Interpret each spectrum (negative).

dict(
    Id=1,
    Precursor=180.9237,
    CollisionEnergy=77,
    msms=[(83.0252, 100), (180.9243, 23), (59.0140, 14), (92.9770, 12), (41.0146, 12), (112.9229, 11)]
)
No annotation. tR 3.2 min.

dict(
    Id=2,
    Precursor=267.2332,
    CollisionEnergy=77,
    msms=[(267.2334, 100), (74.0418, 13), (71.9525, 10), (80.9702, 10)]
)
Ion formula probably C17H31O2-. tR 3.2 min.

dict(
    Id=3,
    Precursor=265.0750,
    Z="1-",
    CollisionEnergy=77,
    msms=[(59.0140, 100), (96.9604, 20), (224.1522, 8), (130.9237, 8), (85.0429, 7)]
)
Ion formula probably C10H17O6S-. (p = 0.80). tR 3.2 min.

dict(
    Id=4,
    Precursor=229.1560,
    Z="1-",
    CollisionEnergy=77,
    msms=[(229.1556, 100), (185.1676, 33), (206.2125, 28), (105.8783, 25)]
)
Composition C11H21N2O3-; not identified further. This scan alone may not settle the call. tR 3.2 min.

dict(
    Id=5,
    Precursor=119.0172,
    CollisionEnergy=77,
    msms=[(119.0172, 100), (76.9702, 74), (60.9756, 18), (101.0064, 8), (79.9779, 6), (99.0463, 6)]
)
Losses from the precursor: H2O to 101.0064, C3H6 to 76.9702. Ion formula probably C4H7O2S-. Likely class: Sulfonyls. (p = 0.51). tR 3.4 min.

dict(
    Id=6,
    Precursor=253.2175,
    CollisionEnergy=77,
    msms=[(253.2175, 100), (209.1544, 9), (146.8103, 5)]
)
Ion C16H29O2-, likely [M-H]- of C16H30O2; structure open. This scan alone may not settle the call. (p = 0.78). tR 3.3 min.

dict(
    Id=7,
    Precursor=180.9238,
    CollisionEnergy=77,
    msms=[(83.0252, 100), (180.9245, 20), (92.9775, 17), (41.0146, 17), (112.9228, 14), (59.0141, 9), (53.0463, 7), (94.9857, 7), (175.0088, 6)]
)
Not annotated. tR 3.3 min.

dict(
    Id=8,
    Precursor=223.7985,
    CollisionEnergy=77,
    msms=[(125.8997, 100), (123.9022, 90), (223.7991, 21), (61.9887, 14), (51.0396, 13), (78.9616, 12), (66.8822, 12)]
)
Reads as inorganic or metal-containing ion. (p = 0.80). tR 3.3 min.

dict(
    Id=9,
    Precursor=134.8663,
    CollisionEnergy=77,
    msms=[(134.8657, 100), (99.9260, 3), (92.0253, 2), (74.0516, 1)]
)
Reads as inorganic or metal-containing ion. This scan alone may not settle the call. (p = 0.78). tR 3.3 min.

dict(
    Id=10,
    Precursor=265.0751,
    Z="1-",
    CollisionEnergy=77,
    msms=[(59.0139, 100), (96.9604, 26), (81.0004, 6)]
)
Ion C10H17O6S-, likely [M-H]- of C10H18O6S; structure open. (p = 0.72). tR 3.4 min.

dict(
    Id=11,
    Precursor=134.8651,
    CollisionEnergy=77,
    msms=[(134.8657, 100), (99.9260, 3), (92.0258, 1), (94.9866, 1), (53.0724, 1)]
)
Reads as inorganic or metal-containing ion. This scan alone may not settle the call. (p = 0.78). tR 3.3 min.

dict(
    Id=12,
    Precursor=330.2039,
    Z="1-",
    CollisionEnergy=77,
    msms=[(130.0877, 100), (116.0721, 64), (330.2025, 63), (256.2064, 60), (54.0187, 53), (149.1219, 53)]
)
Composition C15H28N3O5-; not identified further. This scan alone may not settle the call. (p = 0.94). tR 3.3 min.
Chance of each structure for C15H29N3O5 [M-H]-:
  27% Ser-Leu-Leu, CC(C)CC(NC(=O)C(CC(C)C)NC(=O)C(N)CO)C(=O)O
  8% Ser-Ile-Leu, CCC(C)C(NC(=O)C(N)CO)C(=O)NC(CC(C)C)C(=O)O
  7% Ser-Ile-Ile, CCC(C)C(NC(=O)C(NC(=O)C(N)CO)C(C)CC)C(=O)O
  6% Ser-Leu-Ile, CCC(C)C(NC(=O)C(CC(C)C)NC(=O)C(N)CO)C(=O)O
  6% Ile-Ser-Ile, CCC(C)C(N)C(=O)NC(CO)C(=O)NC(C(=O)O)C(C)CC
  46% none of these

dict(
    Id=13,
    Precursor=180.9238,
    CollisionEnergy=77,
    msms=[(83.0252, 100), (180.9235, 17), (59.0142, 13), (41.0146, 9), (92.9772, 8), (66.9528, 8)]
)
No annotation. tR 3.3 min.

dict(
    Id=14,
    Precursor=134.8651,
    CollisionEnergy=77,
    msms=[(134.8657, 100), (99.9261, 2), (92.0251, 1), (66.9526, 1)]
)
Reads as inorganic or metal-containing ion. This scan alone may not settle the call. (p = 0.78). tR 3.2 min.

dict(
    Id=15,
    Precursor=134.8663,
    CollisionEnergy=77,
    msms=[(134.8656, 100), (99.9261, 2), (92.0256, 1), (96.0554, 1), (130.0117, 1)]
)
Reads as inorganic or metal-containing ion. This scan alone may not settle the call. (p = 0.78). tR 3.2 min.

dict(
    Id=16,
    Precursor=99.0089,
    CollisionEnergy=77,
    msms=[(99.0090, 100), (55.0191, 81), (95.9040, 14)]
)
Losses from the precursor: CO2 to 55.0191. Ion C4H3O3-, likely [M-H]- of C4H4O3; structure open. This scan alone may not settle the call. (p = 0.90). tR 3.3 min.
Chance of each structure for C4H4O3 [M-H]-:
  31% Succinic anhydride, O=C1CCC(=O)O1
  69% none of these

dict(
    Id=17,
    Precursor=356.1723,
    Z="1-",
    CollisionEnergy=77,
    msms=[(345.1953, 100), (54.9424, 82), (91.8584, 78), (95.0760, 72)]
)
Ion formula probably C17H26NO7-. This scan alone may not settle the call. Much of the strong signal is not assigned to this ion. tR 3.2 min.

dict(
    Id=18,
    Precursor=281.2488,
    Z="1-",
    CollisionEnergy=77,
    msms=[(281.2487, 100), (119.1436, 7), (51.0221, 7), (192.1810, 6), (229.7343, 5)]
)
Composition C18H33O2-; not identified further. May be an in-source fragment. tR 3.3 min.

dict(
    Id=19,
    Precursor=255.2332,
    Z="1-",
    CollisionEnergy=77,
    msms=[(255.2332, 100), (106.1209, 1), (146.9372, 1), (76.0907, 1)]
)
Composition C16H31O2-; not identified further. tR 3.2 min.

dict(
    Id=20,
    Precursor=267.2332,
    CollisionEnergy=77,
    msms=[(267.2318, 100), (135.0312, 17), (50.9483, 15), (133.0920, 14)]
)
Ion formula probably C17H31O2-. tR 3.3 min.

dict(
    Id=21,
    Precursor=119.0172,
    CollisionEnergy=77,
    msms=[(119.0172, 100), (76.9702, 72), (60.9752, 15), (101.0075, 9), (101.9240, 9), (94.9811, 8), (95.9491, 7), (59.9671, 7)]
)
Losses from the precursor: H2O to 101.0075, C3H6 to 76.9702. Ion formula probably C4H7O2S-. Likely class: Sulfonyls. (p = 0.51). tR 3.3 min.

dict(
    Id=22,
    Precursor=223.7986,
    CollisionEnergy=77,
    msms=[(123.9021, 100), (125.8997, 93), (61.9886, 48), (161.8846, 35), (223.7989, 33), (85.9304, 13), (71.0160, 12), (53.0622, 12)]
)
Reads as inorganic or metal-containing ion. (p = 0.80). tR 3.2 min.

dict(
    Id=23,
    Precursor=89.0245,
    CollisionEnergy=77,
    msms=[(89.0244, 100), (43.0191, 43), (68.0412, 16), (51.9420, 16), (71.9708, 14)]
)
Losses from the precursor: CH2O2 to 43.0191. Composition C3H5O3-; not identified further. tR 3.4 min.

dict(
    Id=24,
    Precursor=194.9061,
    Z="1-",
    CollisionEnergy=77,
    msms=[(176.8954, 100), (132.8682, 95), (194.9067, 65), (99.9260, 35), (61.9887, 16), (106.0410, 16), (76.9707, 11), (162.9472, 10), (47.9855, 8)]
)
Reads as inorganic or metal-containing ion. This scan alone may not settle the call. (p = 0.78) The spectrum may be mixed. tR 3.3 min.

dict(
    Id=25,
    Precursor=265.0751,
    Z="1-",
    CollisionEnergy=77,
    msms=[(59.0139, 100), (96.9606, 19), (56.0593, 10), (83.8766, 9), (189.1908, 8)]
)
Ion C10H17O6S-, likely [M-H]- of C10H18O6S; structure open. (p = 0.72). tR 3.3 min.

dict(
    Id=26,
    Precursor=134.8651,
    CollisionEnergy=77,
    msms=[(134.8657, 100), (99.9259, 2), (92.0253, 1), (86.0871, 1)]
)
Reads as inorganic or metal-containing ion. This scan alone may not settle the call. (p = 0.78). tR 3.3 min.

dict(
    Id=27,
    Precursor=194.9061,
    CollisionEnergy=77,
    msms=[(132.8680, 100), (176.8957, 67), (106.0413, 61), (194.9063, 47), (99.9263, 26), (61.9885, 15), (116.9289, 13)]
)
Reads as inorganic or metal-containing ion. (p = 0.80) The spectrum may be mixed. tR 3.3 min.

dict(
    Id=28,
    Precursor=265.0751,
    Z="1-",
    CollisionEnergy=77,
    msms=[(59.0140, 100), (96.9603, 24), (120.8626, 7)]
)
Ion C10H17O6S-, likely [M-H]- of C10H18O6S; structure open. (p = 0.71). tR 3.3 min.

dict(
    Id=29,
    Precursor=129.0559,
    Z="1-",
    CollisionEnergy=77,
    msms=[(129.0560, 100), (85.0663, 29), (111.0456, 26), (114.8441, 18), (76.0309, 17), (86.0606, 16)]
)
Losses from the precursor: H2O to 111.0456, CO2 to 85.0663. Ion C6H9O3-, likely [M-H]- of C6H10O3; structure open. (p = 0.73). tR 3.3 min.
Chance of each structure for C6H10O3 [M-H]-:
  24% 6-Oxohexanoic acid, O=CCCCCC(=O)O
  9% 2-methyl-3-oxopentanoic acid, CCC(=O)C(C)C(=O)O
  8% 6-hydroperoxyhex-5-enal, O=CCCCC=COO
  7% 3-Oxohexanoic acid, CCCC(=O)CC(=O)O
  52% none of these

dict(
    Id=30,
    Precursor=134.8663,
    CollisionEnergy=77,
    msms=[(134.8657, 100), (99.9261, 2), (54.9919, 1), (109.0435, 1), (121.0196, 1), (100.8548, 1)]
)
Reads as inorganic or metal-containing ion. This scan alone may not settle the call. (p = 0.78). tR 3.2 min.

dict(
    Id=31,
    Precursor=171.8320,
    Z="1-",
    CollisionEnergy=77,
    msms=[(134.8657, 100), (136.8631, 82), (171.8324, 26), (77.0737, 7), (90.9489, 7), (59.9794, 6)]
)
Reads as inorganic or metal-containing ion. This scan alone may not settle the call. (p = 0.78). tR 3.2 min.

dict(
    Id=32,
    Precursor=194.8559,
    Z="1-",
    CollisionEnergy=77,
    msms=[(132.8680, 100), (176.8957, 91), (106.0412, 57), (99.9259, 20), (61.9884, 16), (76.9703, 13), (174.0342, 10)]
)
Reads as inorganic or metal-containing ion. (p = 0.80). tR 3.2 min.

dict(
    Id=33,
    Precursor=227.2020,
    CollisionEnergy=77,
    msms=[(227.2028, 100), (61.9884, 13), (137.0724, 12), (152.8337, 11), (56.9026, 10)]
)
Composition C14H27O2-; not identified further. tR 3.2 min.

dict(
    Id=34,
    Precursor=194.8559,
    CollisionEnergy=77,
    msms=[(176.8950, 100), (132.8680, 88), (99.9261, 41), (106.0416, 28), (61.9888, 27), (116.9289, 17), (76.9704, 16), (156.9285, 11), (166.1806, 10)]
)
Reads as inorganic or metal-containing ion. (p = 0.80) The spectrum may be mixed. tR 3.3 min.

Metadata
Source: Escherichia coli
Mass spectrometer: Thermo Orbitrap Exploris 240
Preparation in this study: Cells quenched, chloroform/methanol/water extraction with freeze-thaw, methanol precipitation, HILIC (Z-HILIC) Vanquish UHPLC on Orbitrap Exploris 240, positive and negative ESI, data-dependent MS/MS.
Dose: 4x MIC
Strain: clinical isolate
Time: 0 h
Material: bacterial cell pellet
Data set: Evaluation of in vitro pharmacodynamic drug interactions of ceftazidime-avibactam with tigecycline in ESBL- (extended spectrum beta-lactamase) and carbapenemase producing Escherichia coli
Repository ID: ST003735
